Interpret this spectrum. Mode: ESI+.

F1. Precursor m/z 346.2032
abundant (> 20 %): [346.203 [C20H28NO4+ (precursor)]]
less abundant (5–20 %): [329.147 / 105.071 [C8H9+] / 171.117 [C13H15+] / 301.145 [C18H21O4+ (C2H7N lost)] / 241.123 [C16H17O2+] / 227.108 [C15H15O2+] / 143.086 [C11H11+] / 301.108 / 211.113 [C15H15O+] / 255.102]
low abundance (≤ 5 %): [86.097 / 157.102 [C12H13+] / 328.162 / 161.097 [C11H13O+] / 119.087 [C9H11+] / 107.086 [C8H11+] / 255.139 [C17H19O2+ (C3H9NO2 lost)] / 315.134 / 173.097 [C12H13O+] / 99.045 [C5H7O2+] / 145.102 [C11H13+] / 121.066 [C8H9O+] / 169.102 [C13H13+] / 173.131 / 109.066 [C7H9O+] / 241.087 / 93.071 [C7H9+]]
Interpretation: Ion formula probably C20H28NO4+. (p = 0.83). Eluted at 296 s.

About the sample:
Source given for the study: environmental samples
Study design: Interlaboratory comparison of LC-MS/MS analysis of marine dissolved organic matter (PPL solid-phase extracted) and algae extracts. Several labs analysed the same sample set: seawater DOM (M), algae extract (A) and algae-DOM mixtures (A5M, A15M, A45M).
Method: laboratory 12
Extract: PPL solid-phase extraction
Material: algae extract 45% in marine DOM
Data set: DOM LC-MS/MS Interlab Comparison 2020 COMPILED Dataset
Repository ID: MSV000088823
